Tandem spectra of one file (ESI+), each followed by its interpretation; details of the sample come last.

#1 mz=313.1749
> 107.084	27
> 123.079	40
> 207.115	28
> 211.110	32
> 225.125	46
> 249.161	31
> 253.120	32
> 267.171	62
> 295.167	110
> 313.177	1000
Neutral losses: CH2O2 to 267.171, CH2O2 + H2O to 249.161. Tentative formulas, best first: C13H30O6P+ (score 0.17, explains 92%). RT 470 s.

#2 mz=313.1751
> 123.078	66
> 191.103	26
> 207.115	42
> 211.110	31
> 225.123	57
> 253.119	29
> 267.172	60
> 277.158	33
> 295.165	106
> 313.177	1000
Neutral losses: H2O to 295.165. RT 471 s.

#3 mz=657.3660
> 265.154	310 <C14H21N2O3+>
> 293.154	601 <C20H21O2+>
> 311.162	944
> 312.164	443
> 325.156	605
> 337.165	566
> 353.172	354
> 354.175	812 <C14H28NO9+>
> 355.173	1000
> 521.287	278
Tentative composition C36H53N2O9+. This ion alone may not settle the call. RT 476 s.

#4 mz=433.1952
> 105.032	140 <C7H5O+>
> 119.084	64 <C9H11+>
> 265.158	86 <C19H21O+ (C8H8O4 lost)>
> 275.140	81 <C20H19O+ (C7H10O4 lost)>
> 283.166	77 <C19H23O2+ (C8H6O3 lost)>
> 293.155	195 <C20H21O2+ (C7H8O3 lost)>
> 311.162	437 <C20H23O3+ (C7H6O2 lost)>
> 312.168	118
> 415.203	74
> 433.201	1000 <precursor>
Tentative composition C27H29O5+. A better scan would help confirm this. RT 479 s.

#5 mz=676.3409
> 105.033	241 <C7H5O+>
> 265.157	420 <C19H21O+>
> 283.168	251 <C19H23O2+>
> 293.152	984 <C20H21O2+>
> 294.155	201
> 311.163	1000 <C20H23O3+>
> 312.165	226
> 353.172	187 <C22H25O4+>
> 371.184	247 <C22H27O5+>
> 493.221	320 <C29H33O7+ (C10H17NO2 lost)>
C39H50NO9+; most likely C39H46O9 as [M+NH4]+. No structure assigned. A better scan would help confirm this. RT 484 s.

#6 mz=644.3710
> 227.104	120 <C15H15O2+>
> 265.158	382 <C19H21O+>
> 283.167	178 <C19H23O2+>
> 293.152	692 <C20H21O2+>
> 294.155	152
> 311.162	1000 <C20H23O3+>
> 312.165	209
> 353.173	131 <C22H25O4+>
> 371.182	160 <C22H27O5+>
> 459.235	146 <C26H35O7+ (C10H19NO2 lost)>
C36H54NO9+; most likely C36H50O9 as [M+NH4]+. No structure assigned. Class: Prenol lipids. A better scan would help confirm this. RT 485 s.

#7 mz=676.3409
> 105.033	208 <C7H5O+>
> 265.157	426 <C19H21O+>
> 283.168	265 <C19H23O2+>
> 293.152	925 <C20H21O2+>
> 294.155	199
> 311.162	1000 <C20H23O3+>
> 312.166	215
> 353.173	168 <C22H25O4+>
> 371.182	249
> 493.221	321 <C29H33O7+ (C10H17NO2 lost)>
C39H50NO9+; most likely C39H46O9 as [M+NH4]+. No structure assigned. A better scan would help confirm this. RT 485 s.

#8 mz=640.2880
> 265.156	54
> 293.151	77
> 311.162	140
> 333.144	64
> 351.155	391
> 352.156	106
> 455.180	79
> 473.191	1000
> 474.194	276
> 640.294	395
Tentative formulas, best first: C38H42NO8+ (score 0.09, explains 97%). RT 486 s.

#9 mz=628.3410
> 107.048	189 <C7H7O+>
> 149.095	165 <C10H13O+>
> 247.146	122 <C19H19+>
> 265.156	210 <C19H21O+>
> 275.142	111 <C20H19O+>
> 283.166	161 <C19H23O2+>
> 293.152	451 <C20H21O2+>
> 294.152	87 <C12H24NO7+>
> 311.162	1000 <C20H23O3+>
> 312.166	245
C35H50NO9+; most likely C35H46O9 as [M+NH4]+. No structure assigned. A better scan would help confirm this. RT 487 s.

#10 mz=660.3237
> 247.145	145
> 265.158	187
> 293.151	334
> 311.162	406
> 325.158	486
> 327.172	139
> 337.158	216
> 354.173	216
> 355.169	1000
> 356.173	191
Tentative formulas, best first: C31H50NO14+ (score 0.41, explains 100%). RT 487 s.

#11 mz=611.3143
> 107.049	334 <C7H7O+>
> 149.095	253 <C10H13O+>
> 247.145	153 <C19H19+>
> 265.156	251 <C19H21O+>
> 283.168	179 <C19H23O2+>
> 293.150	591 <C20H21O2+>
> 294.156	203
> 311.163	1000 <C20H23O3+>
> 312.166	232
> 313.174	168
C35H47O9+; most likely C35H46O9 as [M+H]+. No structure assigned. A better scan would help confirm this. RT 489 s.

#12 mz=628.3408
> 107.049	146 <C7H7O+>
> 149.095	164 <C10H13O+>
> 247.147	95 <C19H19+>
> 265.157	209 <C19H21O+>
> 275.141	108 <C20H19O+>
> 283.167	121 <C19H23O2+>
> 293.152	390 <C20H21O2+>
> 294.155	86
> 311.163	1000 <C20H23O3+>
> 312.166	212
C35H50NO9+; most likely C35H46O9 as [M+NH4]+. No structure assigned. A better scan would help confirm this. RT 490 s.

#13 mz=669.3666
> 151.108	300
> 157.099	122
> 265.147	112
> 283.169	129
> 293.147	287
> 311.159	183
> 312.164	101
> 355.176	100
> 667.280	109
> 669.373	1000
No confident match or formula. RT 491 s.

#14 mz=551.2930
> 107.049	931 <C7H7O+>
> 149.095	767
> 227.107	195 <C15H15O2+>
> 265.157	338
> 283.168	197
> 293.152	1000
> 294.154	222
> 311.163	764
> 385.197	248
> 551.299	208 <precursor>
Tentative composition C31H44NaO7+. This ion alone may not settle the call. RT 493 s.

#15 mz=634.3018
> 293.150	111 <C20H21O2+>
> 311.163	266 <C20H23O3+>
> 312.164	79
> 333.143	132
> 393.165	302 <C24H25O5+>
> 407.181	575 <C25H27O5+>
> 408.184	111
> 467.203	1000 <C27H31O7+ (C9H13NO2 lost)>
> 468.205	281
> 634.305	591 <precursor>
C36H44NO9+; most likely C36H40O9 as [M+NH4]+. No structure assigned. A better scan would help confirm this. RT 495 s.

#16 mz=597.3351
> 107.049	464 <C7H7O+>
> 149.095	383 <C10H13O+>
> 227.104	169 <C15H15O2+>
> 247.145	170 <C19H19+>
> 265.158	298 <C19H21O+>
> 283.166	267 <C19H23O2+>
> 293.150	508 <C20H21O2+>
> 294.154	180
> 311.162	1000 <C20H23O3+>
> 329.173	221 <C20H25O4+>
Tentative composition C35H49O8+. A better scan would help confirm this. RT 497 s.

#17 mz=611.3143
> 107.048	319 <C7H7O+>
> 149.095	202 <C10H13O+>
> 247.147	153 <C19H19+>
> 265.157	304 <C19H21O+>
> 275.142	168 <C20H19O+>
> 283.167	162 <C19H23O2+>
> 293.151	557 <C20H21O2+>
> 294.155	109
> 311.162	1000 <C20H23O3+>
> 312.165	158
C35H47O9+; most likely C35H46O9 as [M+H]+. No structure assigned. Class: Prenol lipids. RT 500 s.

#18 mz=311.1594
> 123.080	175 <C8H11O+ (C12H12O2 lost)>
> 195.114	153 <C15H15+ (C5H8O3 lost)>
> 247.143	187
> 253.122	164 <C17H17O2+ (C3H6O lost)>
> 265.154	325
> 267.173	154 <C19H23O+ (CO2 lost)>
> 283.168	242 <C19H23O2+ (CO lost)>
> 293.153	320 <C20H21O2+ (H2O lost)>
> 295.166	219
> 311.162	1000 <precursor>
Tentative composition C20H23O3+. RT 500 s.

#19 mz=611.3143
> 107.049	284 <C7H7O+>
> 149.095	182 <C10H13O+>
> 247.146	116 <C19H19+>
> 265.156	266 <C19H21O+>
> 275.142	145 <C20H19O+>
> 283.167	156 <C19H23O2+>
> 293.152	529 <C20H21O2+>
> 294.155	99
> 311.162	1000 <C20H23O3+>
> 312.165	196
C35H47O9+; most likely C35H46O9 as [M+H]+. No structure assigned. A better scan would help confirm this. RT 501 s.

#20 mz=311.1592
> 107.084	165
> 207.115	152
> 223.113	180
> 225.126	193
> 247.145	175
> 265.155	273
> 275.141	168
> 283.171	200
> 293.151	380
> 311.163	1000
Neutral losses: H2O to 293.151, CH2O2 to 265.155, CH2O2 + H2O to 247.145. RT 501 s.

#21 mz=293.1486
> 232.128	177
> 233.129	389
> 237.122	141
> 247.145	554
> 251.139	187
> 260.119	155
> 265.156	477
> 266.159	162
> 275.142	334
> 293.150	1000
Neutral losses: C2H2O to 251.139, CH2O2 to 247.145, C2H4O2 to 233.129. Tentative formulas, best first: C15H21N2O4+ (score 0.75, explains 61%). If right, neutral C15H20N2O4, [M+H]+. If C15H21N2O4+: main product ions: 275.142 C15H19N2O3+, 265.156 C14H21N2O3+, 251.139 C13H19N2O3+, 247.145 C14H19N2O2+, 237.122 C12H17N2O3+, 233.129 C13H17N2O2+. RT 502 s.

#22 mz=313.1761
> 123.080	68 <C8H11O+ (C12H14O2 lost)>
> 171.080	48 <C12H11O+ (C8H14O2 lost)>
> 207.115	67 <C16H15+ (C4H10O3 lost)>
> 225.125	68 <C16H17O+ (C4H8O2 lost)>
> 253.120	55 <C17H17O2+ (C3H8O lost)>
> 267.172	90 <C19H23O+ (CH2O2 lost)>
> 277.156	46 <C20H21O+ (2 H2O lost)>
> 285.183	46 <C19H25O2+ (CO lost)>
> 295.167	178 <C20H23O2+ (H2O lost)>
> 313.179	1000 <precursor>
Tentative composition C20H25O3+. A better scan would help confirm this. RT 506 s.

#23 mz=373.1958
> 123.080	85 <C8H11O+>
> 199.111	122 <C14H15O+ (C8H14O4 lost)>
> 217.121	376 <C14H17O2+ (C8H12O3 lost)>
> 225.124	67 <C16H17O+ (C6H12O4 lost)>
> 267.172	102 <C19H23O+ (C3H6O4 lost)>
> 295.167	458 <C20H23O2+ (C2H6O3 lost)>
> 296.170	89
> 313.178	1000 <C20H25O3+ (C2H4O2 lost)>
> 314.181	233
> 355.188	94 <C22H27O4+ (H2O lost)>
Tentative composition C22H29O5+. RT 506 s.

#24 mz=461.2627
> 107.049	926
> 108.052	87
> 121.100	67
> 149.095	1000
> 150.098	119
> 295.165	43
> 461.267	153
Tentative formulas, best first: C25H37N2O6+ (score 0.08, explains 100%). RT 506 s.

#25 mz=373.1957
> 123.080	71 <C8H11O+>
> 199.110	121 <C14H15O+ (C8H14O4 lost)>
> 217.121	399 <C14H17O2+ (C8H12O3 lost)>
> 253.120	73 <C17H17O2+ (C5H12O3 lost)>
> 267.172	98 <C19H23O+ (C3H6O4 lost)>
> 295.167	445 <C20H23O2+ (C2H6O3 lost)>
> 296.170	90
> 313.178	1000 <C20H25O3+ (C2H4O2 lost)>
> 314.181	230
> 355.187	89 <C22H27O4+ (H2O lost)>
Tentative composition C22H29O5+. RT 507 s.

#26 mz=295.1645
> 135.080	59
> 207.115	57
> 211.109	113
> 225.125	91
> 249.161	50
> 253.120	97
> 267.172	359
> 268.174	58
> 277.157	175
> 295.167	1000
Neutral losses: CH2O2 to 249.161. Tentative formulas, best first: C15H23N2O4+ (score 0.90, explains 79%). If right, neutral C15H22N2O4, [M+H]+. If C15H23N2O4+: main product ions: 277.157 C15H21N2O3+, 267.172 C14H23N2O3+, 253.120 C12H17N2O4+, 249.161 C14H21N2O2+, 225.125 C11H17N2O3+, 211.109 C10H15N2O3+, 135.080 C9H11O+. RT 509 s.

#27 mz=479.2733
> 107.048	178 <C7H7O+>
> 149.095	239 <C10H13O+>
> 255.136	188 <C17H19O2+>
> 267.172	290 <C19H23O+>
> 277.157	147 <C20H21O+>
> 285.183	153 <C19H25O2+ (C11H14O3 lost)>
> 295.167	881 <C20H23O2+ (C10H16O3 lost)>
> 296.171	204
> 313.178	1000 <C20H25O3+ (C10H14O2 lost)>
> 314.181	250
Tentative composition C30H39O5+. A better scan would help confirm this. RT 510 s.

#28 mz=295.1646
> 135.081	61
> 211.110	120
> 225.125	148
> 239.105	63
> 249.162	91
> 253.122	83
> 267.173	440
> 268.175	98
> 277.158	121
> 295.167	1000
Tentative formulas, best first: C15H23N2O4+ (score 0.79, explains 67%). If right, neutral C15H22N2O4, [M+H]+. If C15H23N2O4+: assigned ions: 267.173 C14H23N2O3+, 249.162 C14H21N2O2+, 225.125 C11H17N2O3+, 135.081 C9H11O+. RT 510 s.

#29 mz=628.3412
> 88.076	314
> 107.048	180 <C7H7O+>
> 149.095	316 <C10H13O+>
> 247.147	128 <C19H19+>
> 265.156	226 <C19H21O+>
> 283.168	155 <C19H23O2+>
> 293.152	416 <C20H21O2+>
> 311.162	1000 <C20H23O3+>
> 312.165	214
> 313.177	132 <C20H25O3+>
Tentative composition C35H50NO9+. A better scan would help confirm this. RT 511 s.

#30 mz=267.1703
> 171.115	79 <C13H15+ (C6H8O lost)>
> 183.115	71 <C14H15+ (C5H8O lost)>
> 197.131	98 <C15H17+ (C4H6O lost)>
> 207.120	44
> 211.109	207 <C15H15O+ (C4H8 lost)>
> 212.115	44
> 225.125	246 <C16H17O+ (C3H6 lost)>
> 239.183	62
> 249.162	57 <C19H21+ (H2O lost)>
> 267.172	1000 <precursor>
Tentative composition C19H23O+. RT 513 s.

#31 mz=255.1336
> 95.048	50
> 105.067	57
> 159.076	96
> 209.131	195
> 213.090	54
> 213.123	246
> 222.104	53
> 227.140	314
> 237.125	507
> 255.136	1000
Neutral losses: CO to 227.140, C2H2O to 213.123. Tentative formulas, best first: C12H19N2O4+ (score 0.85, explains 71%). If right, neutral C12H18N2O4, [M+H]+. If C12H19N2O4+: peaks explained: 237.125 C12H17N2O3+, 227.140 C11H19N2O3+, 213.123 C10H17N2O3+, 159.076 C6H11N2O3+, 105.067 C3H9N2O2+, 95.048 C6H7O+. RT 515 s.

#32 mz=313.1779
> 123.079	63 <C8H11O+ (C12H14O2 lost)>
> 163.111	41 <C11H15O+ (C9H10O2 lost)>
> 171.079	50 <C12H11O+ (C8H14O2 lost)>
> 207.116	57 <C16H15+ (C4H10O3 lost)>
> 217.120	41 <C14H17O2+ (C6H8O lost)>
> 225.126	70 <C16H17O+ (C4H8O2 lost)>
> 253.120	48 <C17H17O2+ (C3H8O lost)>
> 267.173	84 <C19H23O+ (CH2O2 lost)>
> 295.167	164 <C20H23O2+ (H2O lost)>
> 313.179	1000 <precursor>
Tentative composition C20H25O3+. A better scan would help confirm this. RT 517 s.

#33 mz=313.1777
> 123.080	57 <C8H11O+ (C12H14O2 lost)>
> 163.110	46 <C11H15O+ (C9H10O2 lost)>
> 171.079	45 <C12H11O+ (C8H14O2 lost)>
> 207.115	64 <C16H15+ (C4H10O3 lost)>
> 211.109	42 <C15H15O+ (C5H10O2 lost)>
> 225.126	68 <C16H17O+ (C4H8O2 lost)>
> 253.120	46 <C17H17O2+ (C3H8O lost)>
> 267.172	85 <C19H23O+ (CH2O2 lost)>
> 295.167	168 <C20H23O2+ (H2O lost)>
> 313.179	1000 <precursor>
Tentative composition C20H25O3+. A better scan would help confirm this. RT 518 s.

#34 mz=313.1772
> 123.080	53 <C8H11O+ (C12H14O2 lost)>
> 163.110	43 <C11H15O+ (C9H10O2 lost)>
> 207.115	61 <C16H15+ (C4H10O3 lost)>
> 225.125	70 <C16H17O+ (C4H8O2 lost)>
> 253.119	53 <C17H17O2+ (C3H8O lost)>
> 267.171	78 <C19H23O+ (CH2O2 lost)>
> 277.157	47 <C20H21O+ (2 H2O lost)>
> 285.182	44 <C19H25O2+ (CO lost)>
> 295.167	186 <C20H23O2+ (H2O lost)>
> 313.178	1000 <precursor>
Tentative composition C20H25O3+. A better scan would help confirm this. RT 519 s.

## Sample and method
Source: Euphorbia lathyris
Acquired on: Maxis II q-TOF
Preparation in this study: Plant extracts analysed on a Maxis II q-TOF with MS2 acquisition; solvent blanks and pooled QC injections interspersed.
Material: stem
Data set: Various plant parts
